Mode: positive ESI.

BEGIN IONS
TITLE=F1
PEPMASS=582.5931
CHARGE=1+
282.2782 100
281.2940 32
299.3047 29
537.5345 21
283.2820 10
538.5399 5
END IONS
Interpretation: Tentatively N-[2-(hexadecanoylamino)ethyl]octadecanamide, CCCCCCCCCCCCCCCCCC(=O)NCCNC(=O)CCCCCCCCCCCCCCC or a related isomer (C36H72N2O2, [M+NH4]+). Estimated probability 0.52. Retention time: 325 s.
Chance of each structure for C36H72N2O2 [M+NH4]+: 0.52 N-[2-(hexadecanoylamino)ethyl]octadecanamide, CCCCCCCCCCCCCCCCCC(=O)NCCNC(=O)CCCCCCCCCCCCCCC; 0.48 something else
Peak assignments: 281.2940 = C18H37N2+; 282.2782 = C18H36NO+; 299.3047 = C18H39N2O+; 537.5345 = C34H69N2O2+ loss of C2H7N

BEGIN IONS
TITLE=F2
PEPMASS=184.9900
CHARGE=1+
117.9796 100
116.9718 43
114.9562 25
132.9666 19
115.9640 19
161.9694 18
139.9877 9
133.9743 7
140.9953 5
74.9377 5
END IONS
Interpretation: Likely inorganic or metal-containing ion. Estimated probability 0.80. Retention time: 325 s.

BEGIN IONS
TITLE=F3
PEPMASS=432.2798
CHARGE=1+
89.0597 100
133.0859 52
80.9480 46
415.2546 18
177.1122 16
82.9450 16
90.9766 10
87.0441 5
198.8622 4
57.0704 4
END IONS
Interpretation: Likely Nonaethylene glycol, OCCOCCOCCOCCOCCOCCOCCOCCOCCO (C18H38O10, [M+NH4]+). Likely class: Organooxygen compounds. Estimated probability 0.84. Retention time: 332 s.
Chance of each structure for C18H38O10 [M+NH4]+: 0.84 Nonaethylene glycol, OCCOCCOCCOCCOCCOCCOCCOCCOCCO; 0.16 something else
Peak assignments: 87.0441 = C4H7O2+; 89.0597 = C4H9O2+ (*CCOCCO); 133.0859 = C6H13O3+ (*CCOCCOCCO); 177.1122 = C8H17O4+ (*CCOCCOCCOCCO); 415.2546 = C18H39O10+ loss of NH3

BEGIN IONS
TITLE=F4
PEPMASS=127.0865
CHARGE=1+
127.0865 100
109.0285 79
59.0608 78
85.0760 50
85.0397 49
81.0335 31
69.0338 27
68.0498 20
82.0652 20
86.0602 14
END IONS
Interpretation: Likely formula C6H10N2O ([M+H]+, ion C6H11N2O+). Estimated probability 0.92. Retention time: 328 s.
Chance of each structure for C6H10N2O [M+H]+: 0.51 2,4-dimethyl-4,5-dihydro-1H-pyrimidin-6-one, CC1=NC(C)CC(=O)N1; 0.12 2,5-dimethyl-4,5-dihydro-1H-pyrimidin-6-one, CC1=NCC(C)C(=O)N1; 0.05 2-methyl-1,4,5,6-tetrahydro-1,3-diazepin-7-one, CC1=NCCCC(=O)N1; 0.32 something else
Peak assignments: 59.0608 = C2H7N2+ loss of C4H4O; 68.0498 = C4H6N+ loss of C2H5NO; 69.0338 = C4H5O+ loss of C2H6N2; 81.0335 = C5H5O+ loss of CH6N2; 82.0652 = C5H8N+ loss of CH3NO; 85.0397 = C3H5N2O+ loss of C3H6; 85.0760 = C4H9N2+ loss of C2H2O; 86.0602 = C4H8NO+ loss of C2H3N; 127.0865 = C6H11N2O+ precursor

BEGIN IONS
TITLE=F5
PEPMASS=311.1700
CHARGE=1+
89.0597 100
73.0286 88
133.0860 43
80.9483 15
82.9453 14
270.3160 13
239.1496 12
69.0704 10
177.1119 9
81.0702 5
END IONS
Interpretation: Tentatively O=COCCOCCOCCOCCOCCOCCO or a related isomer (C13H26O8, [M+H]+). Estimated probability 0.52. Retention time: 319 s.
Chance of each structure for C13H26O8 [M+H]+: 0.45 O=COCCOCCOCCOCCOCCOCCO; 0.55 something else
Peak assignments: 69.0704 = C5H9+; 73.0286 = C3H5O2+; 81.0702 = C6H9+; 89.0597 = C4H9O2+; 133.0860 = C6H13O3+; 177.1119 = C8H17O4+; 239.1496 = C10H23O6+ loss of C3H4O2

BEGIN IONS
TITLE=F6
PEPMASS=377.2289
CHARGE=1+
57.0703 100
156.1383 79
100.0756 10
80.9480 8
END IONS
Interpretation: Tentative composition C20H34NaO5+. This ion alone may not settle the call. Estimated probability 0.56. Retention time: 333 s.
Peak assignments: 57.0703 = C4H9+

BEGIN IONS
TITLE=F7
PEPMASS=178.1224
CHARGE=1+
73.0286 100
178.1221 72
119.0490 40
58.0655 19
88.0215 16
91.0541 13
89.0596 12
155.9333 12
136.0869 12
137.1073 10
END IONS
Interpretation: Composition C11H16NO+; not identified further. Retention time: 335 s.

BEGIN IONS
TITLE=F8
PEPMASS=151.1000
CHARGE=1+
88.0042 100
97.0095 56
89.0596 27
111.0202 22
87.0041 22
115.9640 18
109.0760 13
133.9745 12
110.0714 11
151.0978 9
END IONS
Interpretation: Unknown. Retention time: 330 s.

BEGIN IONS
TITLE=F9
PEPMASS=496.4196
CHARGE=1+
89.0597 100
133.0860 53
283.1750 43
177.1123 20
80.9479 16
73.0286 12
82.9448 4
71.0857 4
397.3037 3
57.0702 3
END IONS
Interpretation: Likely formula C26H54O7 ([M+NH4]+, ion C26H58NO7+). Estimated probability 0.89. Retention time: 322 s.
Chance of each structure for C26H54O7 [M+NH4]+: 0.30 3,6,9,12,15,18-Hexaoxadotriacontan-1-ol, CCCCCCCCCCCCCCOCCOCCOCCOCCOCCOCCO; 0.07 CCCCCCCCCCCCC(C)OCCOCCOCCOCCOCCOCCO (in silico); 0.63 something else
Peak assignments: 73.0286 = C3H5O2+; 283.1750 = C12H27O7+

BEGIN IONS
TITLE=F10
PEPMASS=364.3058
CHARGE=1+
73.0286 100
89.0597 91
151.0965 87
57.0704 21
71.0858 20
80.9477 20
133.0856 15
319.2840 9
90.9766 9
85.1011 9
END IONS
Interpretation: [M+NH4]+ of C19H38O5; probably 2-[2-(2-dodecoxyethoxy)ethoxy]ethyl formate, CCCCCCCCCCCCOCCOCCOCCOC=O or a near isomer. Estimated probability 0.72. Retention time: 324 s.
Chance of each structure for C19H38O5 [M+NH4]+: 0.72 2-[2-(2-dodecoxyethoxy)ethoxy]ethyl formate, CCCCCCCCCCCCOCCOCCOCCOC=O; 0.28 something else
Peak assignments: 57.0704 = C4H9+; 71.0858 = C5H11+; 73.0286 = C3H5O2+; 85.1011 = C6H13+; 151.0965 = C6H15O4+; 319.2840 = C18H39O4+ loss of CH3NO

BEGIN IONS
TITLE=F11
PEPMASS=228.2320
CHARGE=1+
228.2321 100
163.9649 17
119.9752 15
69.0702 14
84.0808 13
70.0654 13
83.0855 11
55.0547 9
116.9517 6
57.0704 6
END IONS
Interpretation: Likely formula C14H29NO ([M+H]+, ion C14H30NO+). Estimated probability 0.89. Retention time: 321 s.
Peak assignments: 55.0547 = C4H7+; 57.0704 = C4H9+; 69.0702 = C5H9+; 70.0654 = C4H8N+; 83.0855 = C6H11+; 84.0808 = C5H10N+; 228.2321 = C14H30NO+ precursor

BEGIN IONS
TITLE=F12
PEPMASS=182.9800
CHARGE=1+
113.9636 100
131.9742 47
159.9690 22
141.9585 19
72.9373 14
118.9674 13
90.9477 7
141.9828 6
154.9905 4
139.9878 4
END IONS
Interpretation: Likely inorganic or metal-containing ion. Estimated probability 0.80. Retention time: 326 s.

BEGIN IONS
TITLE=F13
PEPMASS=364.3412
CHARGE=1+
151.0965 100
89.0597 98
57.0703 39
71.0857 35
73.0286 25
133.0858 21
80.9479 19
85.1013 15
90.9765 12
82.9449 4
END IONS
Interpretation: [M+NH4]+ of C20H42O4; probably 2-[2-(2-tetradecoxyethoxy)ethoxy]ethanol, CCCCCCCCCCCCCCOCCOCCOCCO or a near isomer. Estimated probability 0.70. Retention time: 327 s.
Chance of each structure for C20H42O4 [M+NH4]+: 0.70 2-[2-(2-tetradecoxyethoxy)ethoxy]ethanol, CCCCCCCCCCCCCCOCCOCCOCCO; 0.30 something else
Peak assignments: 57.0703 = C4H9+; 71.0857 = C5H11+; 73.0286 = C3H5O2+; 85.1013 = C6H13+; 151.0965 = C6H15O4+

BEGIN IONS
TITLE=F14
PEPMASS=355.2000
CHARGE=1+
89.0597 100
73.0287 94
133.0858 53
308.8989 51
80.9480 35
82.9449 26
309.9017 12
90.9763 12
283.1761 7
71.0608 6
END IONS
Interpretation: By mass alone: 89.0597 C4H9O2+, 73.0287 C3H5O2+, 71.0608 C3H7N2+. Often a marker: 89.0597 (polyethylene glycol unit); isomers are possible. Retention time: 325 s.

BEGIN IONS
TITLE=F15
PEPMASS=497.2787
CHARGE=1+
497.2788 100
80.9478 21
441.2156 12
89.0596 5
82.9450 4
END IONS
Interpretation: Tentative composition C24H41N4O5S+. This scan alone may not settle the call. Retention time: 338 s.

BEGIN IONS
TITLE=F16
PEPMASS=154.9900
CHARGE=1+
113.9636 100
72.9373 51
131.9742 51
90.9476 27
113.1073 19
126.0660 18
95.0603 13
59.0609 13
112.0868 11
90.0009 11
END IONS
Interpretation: Likely inorganic or metal-containing ion. Estimated probability 0.80. Retention time: 324 s.

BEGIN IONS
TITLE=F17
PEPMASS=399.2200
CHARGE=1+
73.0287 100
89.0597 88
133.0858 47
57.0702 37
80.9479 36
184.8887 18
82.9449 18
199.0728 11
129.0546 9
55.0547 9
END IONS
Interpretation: Likely formula C17H34O10 ([M+H]+, ion C17H35O10+). This scan alone may not settle the call. Estimated probability 0.77. Retention time: 336 s.
Chance of each structure for C17H34O10 [M+H]+: 0.12 O=COCCOCCOCCOCCOCCOCCOCCOCCO (in silico); 0.11 O=C(O)CCOCCOCCOCCOCCOCCOCCOCCO; 0.77 something else
Peak assignments: 55.0547 = C4H7+; 57.0702 = C4H9+; 73.0287 = C3H5O2+; 89.0597 = C4H9O2+; 129.0546 = C6H9O3+; 133.0858 = C6H13O3+

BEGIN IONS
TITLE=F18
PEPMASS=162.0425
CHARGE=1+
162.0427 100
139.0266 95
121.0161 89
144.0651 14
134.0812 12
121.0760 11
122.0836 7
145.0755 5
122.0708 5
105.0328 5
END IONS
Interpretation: Reads as calcium adduct ion (CaC2H10N4O2+). Estimated probability 0.67. Retention time: 323 s.

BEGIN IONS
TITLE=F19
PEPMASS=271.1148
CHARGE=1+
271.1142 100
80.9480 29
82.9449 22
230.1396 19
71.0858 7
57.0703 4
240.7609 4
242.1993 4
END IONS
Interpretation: Likely inorganic or metal-containing ion. This scan alone may not settle the call. Estimated probability 0.76. Retention time: 330 s.

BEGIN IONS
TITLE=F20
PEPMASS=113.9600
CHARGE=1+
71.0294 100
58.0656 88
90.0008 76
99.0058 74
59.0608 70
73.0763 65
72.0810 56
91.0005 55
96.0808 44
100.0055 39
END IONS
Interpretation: No annotation. Retention time: 320 s.

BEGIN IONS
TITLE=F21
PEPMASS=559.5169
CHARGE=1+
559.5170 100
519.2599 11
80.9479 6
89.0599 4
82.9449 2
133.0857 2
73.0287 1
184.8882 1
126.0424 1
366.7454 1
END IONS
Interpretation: Composition C34H68N2NaO2+; not identified further. This ion alone may not settle the call. Retention time: 338 s.

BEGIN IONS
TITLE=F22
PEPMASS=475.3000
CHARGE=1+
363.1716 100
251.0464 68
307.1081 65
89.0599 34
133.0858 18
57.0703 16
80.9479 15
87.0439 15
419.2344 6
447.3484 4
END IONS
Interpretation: Likely formula C28H43O4P ([M+H]+, ion C28H44O4P+). Likely class: Organic phosphoric acids and derivatives. Estimated probability 0.86. Retention time: 335 s.
Chance of each structure for C28H43O4P [M+H]+: 0.30 bis(2,4-ditert-butylphenyl) hydrogen phosphate, CC(C)(C)c1ccc(OP(=O)(O)Oc2ccc(C(C)(C)C)cc2C(C)(C)C)c(C(C)(C)C)c1; 0.07 bis(2,6-ditert-butylphenyl) hydrogen phosphate, CC(C)(C)c1cccc(C(C)(C)C)c1OP(=O)(O)Oc1c(C(C)(C)C)cccc1C(C)(C)C; 0.04 CC(C)(C)CC(C)(C)c1ccc(OP(=O)(O)Oc2ccc(C(C)(C)CC(C)(C)C)cc2)cc1; 0.03 bis(3,5-ditert-butylphenyl) hydrogen phosphate, CC(C)(C)c1cc(OP(=O)(O)Oc2cc(C(C)(C)C)cc(C(C)(C)C)c2)cc(C(C)(C)C)c1; 0.56 something else
Peak assignments: 57.0703 = C4H9+; 251.0464 = C12H12O4P+; 307.1081 = C16H20O4P+; 363.1716 = C20H28O4P+; 419.2344 = C24H36O4P+ loss of C4H8

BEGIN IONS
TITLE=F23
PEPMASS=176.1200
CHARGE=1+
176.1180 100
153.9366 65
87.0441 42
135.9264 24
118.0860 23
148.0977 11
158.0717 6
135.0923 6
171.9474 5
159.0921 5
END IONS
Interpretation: No annotation. Retention time: 340 s.

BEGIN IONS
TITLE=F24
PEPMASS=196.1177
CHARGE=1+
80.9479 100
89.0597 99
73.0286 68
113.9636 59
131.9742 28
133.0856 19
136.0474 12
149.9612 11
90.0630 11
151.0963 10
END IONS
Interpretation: Composition C7H18NO5+; not identified further. Retention time: 319 s.

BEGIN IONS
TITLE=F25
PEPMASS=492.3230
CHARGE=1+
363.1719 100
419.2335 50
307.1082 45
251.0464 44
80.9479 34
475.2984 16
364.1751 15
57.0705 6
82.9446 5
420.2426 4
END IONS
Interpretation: [M+NH4]+ of C28H43O4P; best candidate, uncertain: bis(2,4-ditert-butylphenyl) hydrogen phosphate, CC(C)(C)c1ccc(OP(=O)(O)Oc2ccc(C(C)(C)C)cc2C(C)(C)C)c(C(C)(C)C)c1. Likely class: Organic phosphoric acids and derivatives. Estimated probability 0.63. Retention time: 335 s.
Chance of each structure for C28H43O4P [M+NH4]+: 0.63 bis(2,4-ditert-butylphenyl) hydrogen phosphate, CC(C)(C)c1ccc(OP(=O)(O)Oc2ccc(C(C)(C)C)cc2C(C)(C)C)c(C(C)(C)C)c1; 0.04 bis(2,6-ditert-butylphenyl) hydrogen phosphate, CC(C)(C)c1cccc(C(C)(C)C)c1OP(=O)(O)Oc1c(C(C)(C)C)cccc1C(C)(C)C; 0.03 bis(3,5-ditert-butylphenyl) hydrogen phosphate, CC(C)(C)c1cc(OP(=O)(O)Oc2cc(C(C)(C)C)cc(C(C)(C)C)c2)cc(C(C)(C)C)c1; 0.30 something else
Peak assignments: 57.0705 = C4H9+; 251.0464 = C12H12O4P+; 307.1082 = C16H20O4P+; 363.1719 = C20H28O4P+; 419.2335 = C24H36O4P+ loss of C4H11N; 475.2984 = C28H44O4P+ loss of NH3

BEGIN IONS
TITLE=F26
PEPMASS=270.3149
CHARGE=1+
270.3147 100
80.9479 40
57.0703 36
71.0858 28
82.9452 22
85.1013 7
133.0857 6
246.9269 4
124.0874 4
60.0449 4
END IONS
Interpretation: Composition C18H40N+; not identified further. Retention time: 320 s.

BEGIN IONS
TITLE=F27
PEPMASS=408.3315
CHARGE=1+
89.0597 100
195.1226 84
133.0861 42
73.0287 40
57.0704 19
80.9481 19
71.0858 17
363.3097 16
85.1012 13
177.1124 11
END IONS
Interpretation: [M+NH4]+ of C21H42O6; probably 2-[2-[2-(2-dodecoxyethoxy)ethoxy]ethoxy]ethyl formate, CCCCCCCCCCCCOCCOCCOCCOCCOC=O or a near isomer. Estimated probability 0.70. Retention time: 322 s.
Chance of each structure for C21H42O6 [M+NH4]+: 0.70 2-[2-[2-(2-dodecoxyethoxy)ethoxy]ethoxy]ethyl formate, CCCCCCCCCCCCOCCOCCOCCOCCOC=O; 0.30 something else
Peak assignments: 57.0704 = C4H9+; 71.0858 = C5H11+; 73.0287 = C3H5O2+; 85.1012 = C6H13+; 195.1226 = C8H19O5+; 363.3097 = C20H43O5+ loss of CH3NO

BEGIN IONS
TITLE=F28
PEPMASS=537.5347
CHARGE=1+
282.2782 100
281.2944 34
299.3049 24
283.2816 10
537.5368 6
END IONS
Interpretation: Tentatively N-[2-(hexadecanoylamino)ethyl]hexadecanamide, CCCCCCCCCCCCCCCC(=O)NCCNC(=O)CCCCCCCCCCCCCCC or a related isomer (C34H68N2O2, [M+H]+). Likely class: Fatty Acyls. Estimated probability 0.68. Retention time: 334 s.
Chance of each structure for C34H68N2O2 [M+H]+: 0.68 N-[2-(hexadecanoylamino)ethyl]hexadecanamide, CCCCCCCCCCCCCCCC(=O)NCCNC(=O)CCCCCCCCCCCCCCC; 0.32 something else
Peak assignments: 281.2944 = C18H37N2+; 282.2782 = C18H36NO+; 299.3049 = C18H39N2O+; 537.5368 = C34H69N2O2+ precursor

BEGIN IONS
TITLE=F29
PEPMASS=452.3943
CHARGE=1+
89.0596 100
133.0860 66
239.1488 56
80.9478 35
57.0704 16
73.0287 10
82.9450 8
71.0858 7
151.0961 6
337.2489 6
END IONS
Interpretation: Tentatively CCCCCCCCCCCCCCOCCOCCOCCOCCOCCO or a related isomer (C24H50O6, [M+NH4]+). Likely class: Organooxygen compounds. Estimated probability 0.51. Retention time: 324 s.
Chance of each structure for C24H50O6 [M+NH4]+: 0.51 CCCCCCCCCCCCCCOCCOCCOCCOCCOCCO; 0.49 something else
Peak assignments: 57.0704 = C4H9+; 71.0858 = C5H11+; 73.0287 = C3H5O2+; 151.0961 = C6H15O4+; 239.1488 = C10H23O6+

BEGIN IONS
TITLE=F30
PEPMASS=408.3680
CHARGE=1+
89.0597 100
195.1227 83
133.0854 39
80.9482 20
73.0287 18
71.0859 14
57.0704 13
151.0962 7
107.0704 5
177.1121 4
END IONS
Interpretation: Tentatively 2-[2-[2-(2-tetradecoxyethoxy)ethoxy]ethoxy]ethanol, CCCCCCCCCCCCCCOCCOCCOCCOCCO or a related isomer (C22H46O5, [M+NH4]+). Estimated probability 0.62. Retention time: 324 s.
Chance of each structure for C22H46O5 [M+NH4]+: 0.62 2-[2-[2-(2-tetradecoxyethoxy)ethoxy]ethoxy]ethanol, CCCCCCCCCCCCCCOCCOCCOCCOCCO; 0.38 something else
Peak assignments: 57.0704 = C4H9+; 71.0859 = C5H11+; 73.0287 = C3H5O2+; 107.0704 = C4H11O3+; 151.0962 = C6H15O4+; 195.1227 = C8H19O5+

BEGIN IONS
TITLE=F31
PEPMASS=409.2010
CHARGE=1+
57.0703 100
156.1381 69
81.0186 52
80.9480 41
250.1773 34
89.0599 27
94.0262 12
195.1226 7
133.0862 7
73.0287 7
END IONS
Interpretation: [M+H]+ of C18H36N2O2S3; best candidate, uncertain: S-(dibutylcarbamoyldisulfanyl) N,N-dibutylcarbamothioate, CCCCN(CCCC)C(=O)SSSC(=O)N(CCCC)CCCC. This scan alone may not settle the call. Estimated probability 0.60. Retention time: 334 s.
Chance of each structure for C18H36N2O2S3 [M+H]+: 0.60 S-(dibutylcarbamoyldisulfanyl) N,N-dibutylcarbamothioate, CCCCN(CCCC)C(=O)SSSC(=O)N(CCCC)CCCC; 0.40 something else
Peak assignments: 57.0703 = C4H9+; 73.0287 = C3H5O2+; 156.1381 = C9H18NO+

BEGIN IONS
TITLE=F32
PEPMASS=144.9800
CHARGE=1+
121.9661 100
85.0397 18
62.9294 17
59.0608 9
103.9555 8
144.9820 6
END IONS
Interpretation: Likely inorganic or metal-containing ion. This scan alone may not settle the call. Estimated probability 0.71. Retention time: 339 s.

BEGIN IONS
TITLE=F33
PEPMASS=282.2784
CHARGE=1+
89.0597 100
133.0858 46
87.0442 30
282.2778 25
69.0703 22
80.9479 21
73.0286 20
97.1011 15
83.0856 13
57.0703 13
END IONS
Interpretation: Composition C18H36NO+; not identified further. Some main peaks are unassigned, so the spectrum may be mixed. Retention time: 322 s.

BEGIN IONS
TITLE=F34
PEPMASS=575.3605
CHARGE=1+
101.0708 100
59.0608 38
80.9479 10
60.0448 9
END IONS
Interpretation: By mass alone: 101.0708 C4H9N2O+, 60.0448 C2H6NO+, 59.0608 C2H7N2+. Retention time: 338 s.

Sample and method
Source given for the study: environmental samples
Instrument: Q Exactive
Preparation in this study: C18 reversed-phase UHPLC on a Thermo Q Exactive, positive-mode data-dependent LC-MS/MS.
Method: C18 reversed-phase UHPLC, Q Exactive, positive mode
Project: EMP 500 Metabolomics
Repository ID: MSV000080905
